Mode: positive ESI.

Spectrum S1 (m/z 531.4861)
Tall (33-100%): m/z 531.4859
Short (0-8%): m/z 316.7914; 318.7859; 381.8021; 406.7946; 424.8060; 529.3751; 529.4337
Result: Ion formula C32H64N2NaO2+; adduct and structure open. This ion alone may not settle the call. tR 10.7 min.

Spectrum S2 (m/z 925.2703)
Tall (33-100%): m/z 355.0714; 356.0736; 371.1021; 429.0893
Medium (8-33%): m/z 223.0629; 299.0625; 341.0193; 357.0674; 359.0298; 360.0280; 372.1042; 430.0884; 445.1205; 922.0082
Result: Likely siloxane background ion. Confidence 0.95. tR 10.9 min.

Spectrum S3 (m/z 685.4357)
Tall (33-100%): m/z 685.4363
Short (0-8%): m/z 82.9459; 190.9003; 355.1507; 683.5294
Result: Likely siloxane background ion. This scan alone may not settle the call. Confidence 0.93. tR 11.2 min.

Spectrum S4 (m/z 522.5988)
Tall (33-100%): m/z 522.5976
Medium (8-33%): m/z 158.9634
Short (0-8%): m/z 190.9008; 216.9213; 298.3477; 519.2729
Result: Best ion formula, uncertain: C36H76N+. This scan alone may not settle the call. tR 12.0 min.

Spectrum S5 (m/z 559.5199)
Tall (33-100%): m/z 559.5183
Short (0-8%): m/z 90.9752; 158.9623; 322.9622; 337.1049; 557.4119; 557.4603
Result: Likely inorganic or metal-containing ion. This scan alone may not settle the call. Confidence 0.78. tR 11.4 min.

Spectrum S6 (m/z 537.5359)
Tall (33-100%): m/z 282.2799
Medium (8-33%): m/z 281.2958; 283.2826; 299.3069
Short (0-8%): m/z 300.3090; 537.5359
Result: [M+H]+ of C34H68N2O2; a weak lead is N-[2-(hexadecanoylamino)ethyl]hexadecanamide, CCCCCCCCCCCCCCCC(=O)NCCNC(=O)CCCCCCCCCCCCCCC or something close to it. Confidence 0.68. tR 11.5 min.
Chance of each structure for C34H68N2O2 [M+H]+: N-[2-(hexadecanoylamino)ethyl]hexadecanamide, CCCCCCCCCCCCCCCC(=O)NCCNC(=O)CCCCCCCCCCCCCCC (0.68); none of these (0.32)
Fragment ions: 281.2958 = C18H37N2+; 282.2799 = C18H36NO+; 299.3069 = C18H39N2O+; 537.5359 = C34H69N2O2+ (precursor)

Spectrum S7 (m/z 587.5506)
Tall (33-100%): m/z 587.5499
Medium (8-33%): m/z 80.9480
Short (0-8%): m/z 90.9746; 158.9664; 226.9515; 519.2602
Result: Likely inorganic or metal-containing ion. Confidence 0.65. tR 11.6 min.

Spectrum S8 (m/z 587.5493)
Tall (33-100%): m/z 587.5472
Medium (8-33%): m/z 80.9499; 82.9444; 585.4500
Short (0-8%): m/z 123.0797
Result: Likely inorganic or metal-containing ion. This scan alone may not settle the call. Confidence 0.78. tR 11.0 min.

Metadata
Source: Acinonyx jubatus
Acquired on: maXis
Health: healthy
Material: feces
Project: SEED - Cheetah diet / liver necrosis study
Tags: cheetah, liver, diet, food, fecal
